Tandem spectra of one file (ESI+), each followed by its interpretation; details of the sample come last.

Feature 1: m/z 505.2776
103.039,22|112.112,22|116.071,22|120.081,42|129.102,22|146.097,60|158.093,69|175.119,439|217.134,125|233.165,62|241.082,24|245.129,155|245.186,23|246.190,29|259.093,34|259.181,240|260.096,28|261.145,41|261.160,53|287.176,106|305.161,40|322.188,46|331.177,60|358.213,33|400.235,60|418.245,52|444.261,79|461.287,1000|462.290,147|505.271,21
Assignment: Best ion formula, uncertain: C22H39N4O9+. The selected precursor is its M+2 isotope peak. RT 2.7 min.

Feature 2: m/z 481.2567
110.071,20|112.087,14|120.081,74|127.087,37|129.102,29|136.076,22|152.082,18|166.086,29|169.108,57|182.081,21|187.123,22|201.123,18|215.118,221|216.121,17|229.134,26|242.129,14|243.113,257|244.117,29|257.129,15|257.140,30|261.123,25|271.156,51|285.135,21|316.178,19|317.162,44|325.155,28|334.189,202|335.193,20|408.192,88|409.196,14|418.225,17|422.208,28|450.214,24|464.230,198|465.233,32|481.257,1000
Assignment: Best ion formula, uncertain: C25H33N6O4+. Estimated probability 0.76. RT 2.8 min.
Annotated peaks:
  110.071 C5H8N3+
  112.087 C5H10N3+
  127.087 C6H11N2O+
  136.076 C8H10NO+
  152.082 C7H10N3O+
  166.086 C9H12NO2+
  169.108 C7H13N4O+
  182.081 C9H12NO3+
  187.123 C12H15N2+
  201.123 C9H17N2O3+
  215.118 C13H15N2O+
  229.134 C14H17N2O+
  242.129 C14H16N3O+
  243.113 C14H15N2O2+
  257.129 C15H17N2O2+
  257.140 C14H17N4O+
  261.123 C14H17N2O3+
  271.156 C15H19N4O+
  285.135 C15H17N4O2+
  316.178 C16H22N5O2+
  317.162 C16H21N4O3+
  325.155 C19H21N2O3+
  408.192 C23H26N3O4+ loss of C2H7N3
  418.225 C24H28N5O2+ loss of CH5NO2
  422.208 C24H28N3O4+ loss of CH5N3
  450.214 C24H28N5O4+ loss of CH5N
  464.230 C25H30N5O4+ loss of NH3
  481.257 C25H33N6O4+ (precursor)

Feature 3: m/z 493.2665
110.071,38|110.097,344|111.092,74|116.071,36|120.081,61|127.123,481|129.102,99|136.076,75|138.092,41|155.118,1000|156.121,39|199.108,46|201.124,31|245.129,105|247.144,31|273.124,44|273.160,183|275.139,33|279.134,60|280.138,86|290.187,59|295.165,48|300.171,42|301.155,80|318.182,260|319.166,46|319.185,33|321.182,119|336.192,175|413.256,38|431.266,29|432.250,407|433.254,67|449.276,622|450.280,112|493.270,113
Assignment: Neutral losses: CO2 to 449.276. By mass alone: 155.118 C8H15N2O+, 136.076 C8H10NO+, 127.123 C7H15N2+, 111.092 C6H11N2+, 110.097 C7H12N+. Candidate ion formulas, none certain: C24H37N4O7+, score 0.16. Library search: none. RT 2.5 min.

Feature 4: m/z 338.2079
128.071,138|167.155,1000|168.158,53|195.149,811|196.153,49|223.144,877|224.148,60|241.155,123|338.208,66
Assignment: Ion C17H28N3O4+, likely [M+H]+ of C17H27N3O4; structure open. Likely class: Carboxylic acids and derivatives. Estimated probability 0.89. RT 2.5 min.
Annotated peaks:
  128.071 C6H10NO2+
  167.155 C10H19N2+
  195.149 C11H19N2O+
  223.144 C12H19N2O2+
  241.155 C12H21N2O3+ loss of C5H7NO
  338.208 C17H28N3O4+ (precursor)

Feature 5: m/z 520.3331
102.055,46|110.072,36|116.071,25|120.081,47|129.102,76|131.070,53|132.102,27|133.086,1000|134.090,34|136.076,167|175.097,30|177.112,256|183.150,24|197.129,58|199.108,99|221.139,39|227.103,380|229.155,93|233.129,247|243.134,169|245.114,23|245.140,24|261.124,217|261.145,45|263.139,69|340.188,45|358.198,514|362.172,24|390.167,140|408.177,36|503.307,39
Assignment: Likely undecaethylene glycol, OCCOCCOCCOCCOCCOCCOCCOCCOCCOCCOCCO or a close isomer (C22H46O12, [M+NH4]+). Some main peaks are unassigned, so the spectrum may be mixed. RT 2.7 min.

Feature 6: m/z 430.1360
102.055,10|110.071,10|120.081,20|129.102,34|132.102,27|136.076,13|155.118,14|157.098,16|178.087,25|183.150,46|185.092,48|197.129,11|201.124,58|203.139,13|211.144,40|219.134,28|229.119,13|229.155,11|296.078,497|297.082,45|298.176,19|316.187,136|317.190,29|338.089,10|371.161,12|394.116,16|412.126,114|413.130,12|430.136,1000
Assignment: Tentatively O=c1[nH]c(=O)c2nc(-c3c[nH]c4ccccc34)c(=O)n(CC(O)C(O)C(O)CO)c2[nH]1 (C19H19N5O7, [M+H]+). Estimated probability 0.55. RT 2.8 min.
Structure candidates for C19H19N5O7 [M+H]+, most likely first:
  O=c1[nH]c(=O)c2nc(-c3c[nH]c4ccccc34)c(=O)n(CC(O)C(O)C(O)CO)c2[nH]1, p=55%
  not listed, p=45%
Annotated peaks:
  178.087 C10H12NO2+
  185.092 C8H13N2O3+
  296.078 C14H10N5O3+
  412.126 C19H18N5O6+ loss of H2O
  430.136 C19H20N5O7+ (precursor)

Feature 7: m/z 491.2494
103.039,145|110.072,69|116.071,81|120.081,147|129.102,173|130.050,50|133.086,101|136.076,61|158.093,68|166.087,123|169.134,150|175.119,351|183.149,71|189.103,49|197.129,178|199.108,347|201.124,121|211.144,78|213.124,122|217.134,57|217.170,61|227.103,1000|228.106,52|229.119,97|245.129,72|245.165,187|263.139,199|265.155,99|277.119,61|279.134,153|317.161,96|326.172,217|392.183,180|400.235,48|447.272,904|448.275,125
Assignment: Ion C24H35N4O7+, likely [M+H]+ of C24H34N4O7; structure open. Estimated probability 0.76. RT 2.7 min.
Annotated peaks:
  103.039 C4H7O3+
  110.072 C5H8N3+
  116.071 C5H10NO2+
  130.050 C5H8NO3+
  136.076 C8H10NO+
  158.093 C6H12N3O2+
  166.087 C9H12NO2+
  169.134 C9H17N2O+
  175.119 C6H15N4O2+
  183.149 C10H19N2O+
  189.103 C11H13N2O+
  197.129 C10H17N2O2+
  199.108 C9H15N2O3+
  201.124 C9H17N2O3+
  211.144 C11H19N2O2+
  213.124 C10H17N2O3+
  217.134 C13H17N2O+
  217.170 C14H21N2+
  227.103 C10H15N2O4+
  229.119 C10H17N2O4+
  245.129 C14H17N2O2+
  245.165 C15H21N2O+
  263.139 C14H19N2O3+
  265.155 C14H21N2O3+
  277.119 C14H17N2O4+
  279.134 C14H19N2O4+
  317.161 C16H21N4O3+
  326.172 C15H24N3O5+
  392.183 C19H26N3O6+ loss of C5H9NO

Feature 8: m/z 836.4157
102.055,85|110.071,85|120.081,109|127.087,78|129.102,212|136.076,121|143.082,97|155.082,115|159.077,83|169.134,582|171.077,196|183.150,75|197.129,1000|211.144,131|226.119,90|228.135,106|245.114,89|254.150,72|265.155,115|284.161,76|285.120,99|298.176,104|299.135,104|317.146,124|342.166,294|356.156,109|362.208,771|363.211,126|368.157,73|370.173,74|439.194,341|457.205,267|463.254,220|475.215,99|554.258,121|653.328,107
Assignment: By mass alone: 171.077 C7H11N2O3+, 169.134 C9H17N2O+, 159.077 C6H11N2O3+, 155.082 C7H11N2O2+, 143.082 C6H11N2O2+, 136.076 C8H10NO+, 127.087 C6H11N2O+, 110.071 C5H8N3+, 102.055 C4H8NO2+. No formula scored well. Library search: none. RT 2.8 min.

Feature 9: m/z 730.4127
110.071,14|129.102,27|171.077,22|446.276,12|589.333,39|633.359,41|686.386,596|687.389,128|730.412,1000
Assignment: Likely CC(C)C(NC(=O)C(NC(=O)C1CCCN1C(=O)C(N)C(C)O)C(C)C)C(=O)NC(C(=O)N1CCCC1C(=O)N1CCCC1C(=O)O)C(C)C or a close isomer (C34H57N7O9, [M+Na]+). Likely class: Polypeptides. This ion alone may not settle the call. Estimated probability 0.73. RT 2.7 min.

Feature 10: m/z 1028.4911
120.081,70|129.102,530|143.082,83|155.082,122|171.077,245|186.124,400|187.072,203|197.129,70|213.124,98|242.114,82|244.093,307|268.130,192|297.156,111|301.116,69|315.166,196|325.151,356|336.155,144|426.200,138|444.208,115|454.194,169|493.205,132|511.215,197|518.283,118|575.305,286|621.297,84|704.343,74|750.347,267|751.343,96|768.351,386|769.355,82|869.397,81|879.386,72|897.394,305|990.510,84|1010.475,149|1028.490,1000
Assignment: By mass alone: 171.077 C7H11N2O3+, 155.082 C7H11N2O2+, 143.082 C6H11N2O2+. No formula scored well. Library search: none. RT 2.7 min.

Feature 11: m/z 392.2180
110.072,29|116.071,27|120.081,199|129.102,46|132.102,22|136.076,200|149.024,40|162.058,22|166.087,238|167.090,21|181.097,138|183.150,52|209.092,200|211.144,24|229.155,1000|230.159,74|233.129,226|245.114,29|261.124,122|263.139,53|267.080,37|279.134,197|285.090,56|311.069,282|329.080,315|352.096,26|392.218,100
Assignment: Tentatively Tyr-Pro-Ile, CCC(C)C(NC(=O)C1CCCN1C(=O)C(N)Cc1ccc(O)cc1)C(=O)O or a related isomer (C20H29N3O5, [M+H]+). Estimated probability 0.51. RT 2.5 min.
Annotated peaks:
  136.076 C8H10NO+
  149.024 C8H5O3+
  166.087 C9H12NO2+
  181.097 C9H13N2O2+
  183.150 C10H19N2O+
  209.092 C10H13N2O3+
  229.155 C11H21N2O3+
  233.129 C13H17N2O2+
  261.124 C14H17N2O3+
  263.139 C14H19N2O3+
  279.134 C14H19N2O4+
  392.218 C20H30N3O5+ (precursor)

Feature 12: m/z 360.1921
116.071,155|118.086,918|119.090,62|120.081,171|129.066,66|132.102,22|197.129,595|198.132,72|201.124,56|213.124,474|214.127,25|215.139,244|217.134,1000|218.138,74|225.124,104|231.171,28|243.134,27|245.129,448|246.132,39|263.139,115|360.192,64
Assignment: Tentatively Pro-Phe-Pro, O=C(NC(Cc1ccccc1)C(=O)N1CCCC1C(=O)O)C1CCCN1 or a related isomer (C19H25N3O4, [M+H]+). Likely class: Polypeptides. Estimated probability 0.51. RT 2.7 min.
Structure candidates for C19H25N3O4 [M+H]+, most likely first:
  Pro-Phe-Pro, O=C(NC(Cc1ccccc1)C(=O)N1CCCC1C(=O)O)C1CCCN1, p=28%
  Phe-Pro-Pro, NC(Cc1ccccc1)C(=O)N1CCCC1C(=O)N1CCCC1C(=O)O, p=22%
  not listed, p=50%
Annotated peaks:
  116.071 C5H10NO2+
  118.086 C5H12NO2+
  129.066 C5H9N2O2+
  197.129 C10H17N2O2+
  201.124 C9H17N2O3+
  213.124 C10H17N2O3+
  215.139 C10H19N2O3+
  217.134 C13H17N2O+
  225.124 C11H17N2O3+
  245.129 C14H17N2O2+
  263.139 C14H19N2O3+ loss of C5H7NO
  360.192 C19H26N3O4+ (precursor)

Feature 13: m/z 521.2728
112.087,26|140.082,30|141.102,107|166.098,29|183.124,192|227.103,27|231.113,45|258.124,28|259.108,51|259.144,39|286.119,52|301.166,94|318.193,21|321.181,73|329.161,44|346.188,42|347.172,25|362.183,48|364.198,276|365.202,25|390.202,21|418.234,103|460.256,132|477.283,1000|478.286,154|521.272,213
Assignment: Best ion formula, uncertain: C24H37N6O7+. Estimated probability 0.60. RT 2.5 min.
Annotated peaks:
  141.102 C7H13N2O+
  183.124 C8H15N4O+
  231.113 C13H15N2O2+
  259.108 C14H15N2O3+
  286.119 C15H16N3O3+
  301.166 C16H21N4O2+
  321.181 C17H25N2O4+
  329.161 C17H21N4O3+
  346.188 C17H24N5O3+
  362.183 C17H24N5O4+
  364.198 C17H26N5O4+
  418.234 C22H32N3O5+
  460.256 C23H34N5O5+ loss of CH3NO2
  477.283 C23H37N6O5+ loss of CO2
  521.272 C24H37N6O7+ (precursor)

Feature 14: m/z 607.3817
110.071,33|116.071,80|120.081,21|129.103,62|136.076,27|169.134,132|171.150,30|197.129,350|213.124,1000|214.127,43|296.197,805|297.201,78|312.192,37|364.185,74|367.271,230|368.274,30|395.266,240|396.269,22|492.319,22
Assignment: Tentatively CC(C)C(NC(=O)C1CCCN1)C(=O)NC(C(=O)NC(C(=O)N1CCCC1C(=O)N1CCCC1C(=O)O)C(C)C)C(C)C or a related isomer (C30H50N6O7, [M+H]+). Likely class: Polypeptides. Estimated probability 0.65. RT 2.7 min.
Structure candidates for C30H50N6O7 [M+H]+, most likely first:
  CC(C)C(NC(=O)C1CCCN1)C(=O)NC(C(=O)NC(C(=O)N1CCCC1C(=O)N1CCCC1C(=O)O)C(C)C)C(C)C, p=65%
  CC(C)C(N)C(=O)N1CCCC1C(=O)NC(C(=O)NC(C(=O)N1CCCC1C(=O)N1CCCC1C(=O)O)C(C)C)C(C)C (in silico), p=4%
  not listed, p=31%
Annotated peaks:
  116.071 C5H10NO2+
  169.134 C9H17N2O+
  197.129 C10H17N2O2+
  213.124 C10H17N2O3+
  296.197 C15H26N3O3+
  395.266 C20H35N4O4+

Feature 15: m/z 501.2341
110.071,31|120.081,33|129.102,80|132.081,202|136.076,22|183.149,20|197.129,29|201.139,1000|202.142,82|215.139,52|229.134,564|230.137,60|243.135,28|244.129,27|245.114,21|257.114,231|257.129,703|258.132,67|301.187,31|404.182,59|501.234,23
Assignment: Best ion formula, uncertain: C25H33N4O7+. Estimated probability 0.59. RT 2.6 min.
Annotated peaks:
  132.081 C9H10N+
  201.139 C13H17N2+
  215.139 C10H19N2O3+
  229.134 C14H17N2O+
  257.114 C11H17N2O5+
  257.129 C15H17N2O2+
  404.182 C20H26N3O6+ loss of C5H7NO
  501.234 C25H33N4O7+ (precursor)

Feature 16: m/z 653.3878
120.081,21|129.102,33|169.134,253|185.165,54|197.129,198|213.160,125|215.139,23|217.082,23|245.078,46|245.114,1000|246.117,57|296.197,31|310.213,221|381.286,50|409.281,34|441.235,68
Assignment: Tentatively CC(C)CC(NC(=O)C(N)C(C)C)C(=O)N1CCCC1C(=O)NC(C(=O)N1CCCC1C(=O)NC(CCC(=O)O)C(=O)O)C(C)C or a related isomer (C31H52N6O9, [M+H]+). Estimated probability 0.57. RT 2.7 min.
Structure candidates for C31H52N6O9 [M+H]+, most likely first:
  CC(C)CC(NC(=O)C(N)C(C)C)C(=O)N1CCCC1C(=O)NC(C(=O)N1CCCC1C(=O)NC(CCC(=O)O)C(=O)O)C(C)C, p=57%
  not listed, p=43%
Annotated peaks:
  169.134 C9H17N2O+
  185.165 C10H21N2O+
  197.129 C10H17N2O2+
  213.160 C11H21N2O2+
  245.078 C10H9N6O2+
  245.114 C10H17N2O5+
  310.213 C16H28N3O3+
  441.235 C20H33N4O7+

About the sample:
Sample origin: Pseudomonas sp. GV085
Mass spectrometer: Q Exactive
This injection: medium: R2A; material: culture supernatant; extract: methanol-water (1:1); strain: Pseudomonas sp. GV085; method: C18 reverse phase, positive mode, Q Exactive
Title: Populus trees 153 microbial isolates
